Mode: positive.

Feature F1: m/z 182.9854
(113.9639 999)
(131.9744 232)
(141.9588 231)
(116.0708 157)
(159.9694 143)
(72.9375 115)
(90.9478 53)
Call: Reads as inorganic or metal-containing ion. Confidence 0.80. RT = 304 s

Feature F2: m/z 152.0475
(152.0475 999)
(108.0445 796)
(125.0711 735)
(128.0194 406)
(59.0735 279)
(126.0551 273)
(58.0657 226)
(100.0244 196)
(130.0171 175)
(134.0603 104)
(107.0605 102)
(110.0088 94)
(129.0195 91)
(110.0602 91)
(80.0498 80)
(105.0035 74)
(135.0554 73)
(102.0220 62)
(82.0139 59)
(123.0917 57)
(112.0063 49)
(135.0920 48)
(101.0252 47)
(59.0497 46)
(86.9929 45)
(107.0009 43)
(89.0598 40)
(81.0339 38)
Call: Ion formula probably C6H11KNO+. Another ion of the same compound would help confirm this. Some main peaks are unassigned, so the spectrum may be mixed. RT = 304 s

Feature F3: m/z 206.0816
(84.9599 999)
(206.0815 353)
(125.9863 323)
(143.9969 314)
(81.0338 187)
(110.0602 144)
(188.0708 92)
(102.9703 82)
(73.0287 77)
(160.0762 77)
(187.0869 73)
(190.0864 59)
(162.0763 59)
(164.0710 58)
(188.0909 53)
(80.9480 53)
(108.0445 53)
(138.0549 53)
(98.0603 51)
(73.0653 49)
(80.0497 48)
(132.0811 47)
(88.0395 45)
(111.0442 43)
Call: Ion formula probably C11H12NO3+. This spectrum alone may not be enough to confirm it. Some main peaks are unassigned, so the spectrum may be mixed. RT = 305 s

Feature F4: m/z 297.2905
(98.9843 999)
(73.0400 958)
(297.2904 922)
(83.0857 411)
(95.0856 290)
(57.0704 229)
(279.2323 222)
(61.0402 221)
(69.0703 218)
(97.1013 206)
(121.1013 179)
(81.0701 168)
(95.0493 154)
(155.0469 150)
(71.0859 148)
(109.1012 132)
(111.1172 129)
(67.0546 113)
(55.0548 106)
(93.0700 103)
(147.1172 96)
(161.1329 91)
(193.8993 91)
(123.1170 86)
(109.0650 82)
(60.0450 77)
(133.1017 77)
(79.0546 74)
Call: Likely formula C18H36N2O ([M+H]+, ion C18H37N2O+). A better scan would help confirm this. Confidence 0.89. RT = 306 s.
Fragment ions: m/z 55.0548 C4H7+; m/z 57.0704 C4H9+; m/z 60.0450 C2H6NO+; m/z 67.0546 C5H7+; m/z 69.0703 C5H9+; m/z 71.0859 C5H11+; m/z 73.0400 C2H5N2O+; m/z 79.0546 C6H7+; m/z 81.0701 C6H9+; m/z 83.0857 C6H11+; m/z 93.0700 C7H9+; m/z 95.0493 C6H7O+; m/z 95.0856 C7H11+; m/z 97.1013 C7H13+; m/z 109.0650 C7H9O+; m/z 109.1012 C8H13+; m/z 111.1172 C8H15+; m/z 121.1013 C9H13+; m/z 123.1170 C9H15+; m/z 133.1017 C10H13+; m/z 147.1172 C11H15+; m/z 161.1329 C12H17+; m/z 297.2904 C18H37N2O+ (precursor)
Structure candidates for C18H36N2O [M+H]+, most likely first: [(Z)-heptadec-8-enyl]urea, CCCCCCCCC=CCCCCCCCNC(N)=O, p=0.25; other, p=0.75

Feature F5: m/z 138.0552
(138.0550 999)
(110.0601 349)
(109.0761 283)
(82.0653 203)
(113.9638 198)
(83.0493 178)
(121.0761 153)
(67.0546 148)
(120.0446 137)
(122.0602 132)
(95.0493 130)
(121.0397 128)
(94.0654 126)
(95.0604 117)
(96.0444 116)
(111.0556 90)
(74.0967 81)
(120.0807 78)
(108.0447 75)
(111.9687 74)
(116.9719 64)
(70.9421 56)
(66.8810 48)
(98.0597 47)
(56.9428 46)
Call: The ion is C7H8NO2+. RT = 312 s

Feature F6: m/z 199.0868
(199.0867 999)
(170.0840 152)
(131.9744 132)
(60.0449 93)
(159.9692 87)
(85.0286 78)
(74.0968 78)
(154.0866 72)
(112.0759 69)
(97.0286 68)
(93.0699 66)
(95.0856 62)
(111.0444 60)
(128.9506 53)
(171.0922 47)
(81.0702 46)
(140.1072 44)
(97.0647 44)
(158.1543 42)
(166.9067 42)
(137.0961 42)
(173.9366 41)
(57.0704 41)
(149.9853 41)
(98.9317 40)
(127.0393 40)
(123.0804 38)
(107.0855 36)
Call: Likely formula C12H10N2O ([M+H]+, ion C12H11N2O+). RT = 312 s

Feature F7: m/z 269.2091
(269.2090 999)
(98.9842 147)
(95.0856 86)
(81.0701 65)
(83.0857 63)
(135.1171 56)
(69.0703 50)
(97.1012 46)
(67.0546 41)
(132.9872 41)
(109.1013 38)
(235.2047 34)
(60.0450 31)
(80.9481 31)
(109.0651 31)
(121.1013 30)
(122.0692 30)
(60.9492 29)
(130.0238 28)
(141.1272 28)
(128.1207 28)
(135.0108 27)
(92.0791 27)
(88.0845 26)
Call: The ion is C14H30NaO3+. Another ion of the same compound would help confirm this. RT = 313 s

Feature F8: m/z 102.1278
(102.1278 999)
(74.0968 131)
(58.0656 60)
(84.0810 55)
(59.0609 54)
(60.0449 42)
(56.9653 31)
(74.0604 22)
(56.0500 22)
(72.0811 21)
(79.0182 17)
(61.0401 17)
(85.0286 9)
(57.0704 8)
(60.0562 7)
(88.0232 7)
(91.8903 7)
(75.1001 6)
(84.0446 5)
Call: [M+H]+ of C6H15N; best candidate, uncertain: Triethylamine, CCN(CC)CC. RT = 313 s

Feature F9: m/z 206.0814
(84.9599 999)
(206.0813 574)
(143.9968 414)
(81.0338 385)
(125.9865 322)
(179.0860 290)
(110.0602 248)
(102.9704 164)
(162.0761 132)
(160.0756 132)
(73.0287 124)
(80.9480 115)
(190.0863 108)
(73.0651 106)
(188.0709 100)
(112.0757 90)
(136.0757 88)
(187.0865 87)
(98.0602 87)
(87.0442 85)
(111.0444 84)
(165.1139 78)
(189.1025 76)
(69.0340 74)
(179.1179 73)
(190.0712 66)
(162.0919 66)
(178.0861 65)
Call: Ion formula probably C11H12NO3+. This spectrum alone may not be enough to confirm it. RT = 316 s

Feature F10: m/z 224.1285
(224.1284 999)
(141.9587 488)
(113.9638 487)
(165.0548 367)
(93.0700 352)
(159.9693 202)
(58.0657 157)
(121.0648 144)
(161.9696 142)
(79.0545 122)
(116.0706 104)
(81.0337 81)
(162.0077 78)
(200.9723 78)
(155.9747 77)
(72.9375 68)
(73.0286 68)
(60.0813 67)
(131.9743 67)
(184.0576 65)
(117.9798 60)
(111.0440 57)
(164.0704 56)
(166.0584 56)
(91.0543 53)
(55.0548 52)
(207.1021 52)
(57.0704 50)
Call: The ion is C12H18NO3+. RT = 319 s

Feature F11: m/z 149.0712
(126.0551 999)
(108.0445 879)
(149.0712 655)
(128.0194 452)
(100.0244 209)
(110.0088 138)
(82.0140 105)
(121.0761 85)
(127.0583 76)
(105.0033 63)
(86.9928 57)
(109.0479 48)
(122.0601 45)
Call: The ion is C8H9N2O+. Some main peaks are unassigned, so the spectrum may be mixed. RT = 322 s

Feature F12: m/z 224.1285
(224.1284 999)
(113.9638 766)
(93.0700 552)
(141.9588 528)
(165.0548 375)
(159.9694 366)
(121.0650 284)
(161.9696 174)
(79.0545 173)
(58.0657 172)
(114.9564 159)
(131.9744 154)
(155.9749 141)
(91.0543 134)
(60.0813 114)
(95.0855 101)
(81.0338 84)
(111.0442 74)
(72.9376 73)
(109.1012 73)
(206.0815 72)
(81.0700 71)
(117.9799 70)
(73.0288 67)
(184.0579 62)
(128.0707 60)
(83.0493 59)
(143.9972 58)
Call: The ion is C12H18NO3+. RT = 330 s

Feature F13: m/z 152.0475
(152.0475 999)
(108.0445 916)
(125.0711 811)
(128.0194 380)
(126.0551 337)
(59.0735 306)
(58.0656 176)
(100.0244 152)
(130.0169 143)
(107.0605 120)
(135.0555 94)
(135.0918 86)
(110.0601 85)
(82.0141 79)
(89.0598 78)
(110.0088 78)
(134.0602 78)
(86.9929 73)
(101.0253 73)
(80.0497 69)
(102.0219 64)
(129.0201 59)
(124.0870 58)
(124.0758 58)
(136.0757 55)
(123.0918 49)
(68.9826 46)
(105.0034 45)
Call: Ion formula probably C6H11KNO+. Another ion of the same compound would help confirm this. Some main peaks are unassigned, so the spectrum may be mixed. RT = 330 s

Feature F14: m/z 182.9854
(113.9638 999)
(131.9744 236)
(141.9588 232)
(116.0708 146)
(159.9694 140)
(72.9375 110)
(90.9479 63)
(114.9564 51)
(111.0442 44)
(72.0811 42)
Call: Reads as inorganic or metal-containing ion. Confidence 0.80. RT = 331 s

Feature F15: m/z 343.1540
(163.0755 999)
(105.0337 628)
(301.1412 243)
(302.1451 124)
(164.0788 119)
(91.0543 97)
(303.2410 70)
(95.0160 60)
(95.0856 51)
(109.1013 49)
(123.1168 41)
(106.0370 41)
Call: [M+H]+ of C20H22O5; best candidate, uncertain: Di(propylene glycol) dibenzoate, CC(COCC(C)OC(=O)c1ccccc1)OC(=O)c1ccccc1. Likely class: Benzene and substituted derivatives. Confidence 0.58. RT = 335 s.
Fragment ions: m/z 91.0543 C7H7+; m/z 95.0856 C7H11+; m/z 105.0337 C7H5O+; m/z 109.1013 C8H13+; m/z 123.1168 C9H15+; m/z 163.0755 C10H11O2+
Structure candidates for C20H22O5 [M+H]+, most likely first: Di(propylene glycol) dibenzoate, CC(COCC(C)OC(=O)c1ccccc1)OC(=O)c1ccccc1, p=0.58; 2-(2-benzoyloxypropoxy)propyl benzoate, CC(COC(=O)c1ccccc1)OCC(C)OC(=O)c1ccccc1, p=0.11; 3-(3-benzoyloxypropoxy)propyl benzoate, O=C(OCCCOCCCOC(=O)c1ccccc1)c1ccccc1, p=0.10; 2-(1-benzoyloxypropan-2-yloxy)propyl benzoate, CC(COC(=O)c1ccccc1)OC(C)COC(=O)c1ccccc1, p=0.09; other, p=0.12

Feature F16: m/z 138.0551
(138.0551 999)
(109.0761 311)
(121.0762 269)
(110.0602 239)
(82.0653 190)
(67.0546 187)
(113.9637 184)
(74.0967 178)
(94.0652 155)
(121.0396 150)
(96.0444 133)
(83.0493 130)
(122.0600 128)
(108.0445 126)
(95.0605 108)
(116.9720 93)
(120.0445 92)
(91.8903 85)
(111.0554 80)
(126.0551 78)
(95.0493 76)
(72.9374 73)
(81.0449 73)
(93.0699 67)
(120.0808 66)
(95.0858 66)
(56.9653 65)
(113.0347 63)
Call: The ion is C7H8NO2+. RT = 338 s

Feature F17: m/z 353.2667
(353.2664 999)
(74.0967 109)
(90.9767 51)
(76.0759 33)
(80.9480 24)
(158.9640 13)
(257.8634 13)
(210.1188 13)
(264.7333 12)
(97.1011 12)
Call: The ion is C19H38NaO4+. Another ion of the same compound would help confirm this. RT = 339 s

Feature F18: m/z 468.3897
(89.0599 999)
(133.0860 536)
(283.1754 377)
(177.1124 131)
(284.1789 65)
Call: Likely formula C24H50O7 ([M+NH4]+, ion C24H54NO7+). Likely class: Organooxygen compounds. Confidence 0.84. RT = 341 s.
Fragment ions: m/z 283.1754 C12H27O7+
Structure candidates for C24H50O7 [M+NH4]+, most likely first: Hexaethylene glycol monododecyl ether, CCCCCCCCCCCCOCCOCCOCCOCCOCCOCCO, p=0.38; CCCCCCCCCCC(C)OCCOCCOCCOCCOCCOCCO (in silico), p=0.05; other, p=0.57

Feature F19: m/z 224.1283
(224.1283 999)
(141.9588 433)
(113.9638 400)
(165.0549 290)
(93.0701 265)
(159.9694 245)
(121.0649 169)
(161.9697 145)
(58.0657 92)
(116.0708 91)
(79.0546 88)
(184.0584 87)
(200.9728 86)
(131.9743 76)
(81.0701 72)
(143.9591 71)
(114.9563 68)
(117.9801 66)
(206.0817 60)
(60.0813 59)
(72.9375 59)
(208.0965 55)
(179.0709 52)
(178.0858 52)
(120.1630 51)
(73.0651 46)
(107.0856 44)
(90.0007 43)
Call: Ion formula probably C12H18NO3+. RT = 343 s

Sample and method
Acquired on: Q Exactive
Study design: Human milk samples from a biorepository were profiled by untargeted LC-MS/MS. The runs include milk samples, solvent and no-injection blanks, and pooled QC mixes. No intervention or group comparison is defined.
Method: no injection blank
Run type: blank
Tags: Human milk, Breastmilk
Accession: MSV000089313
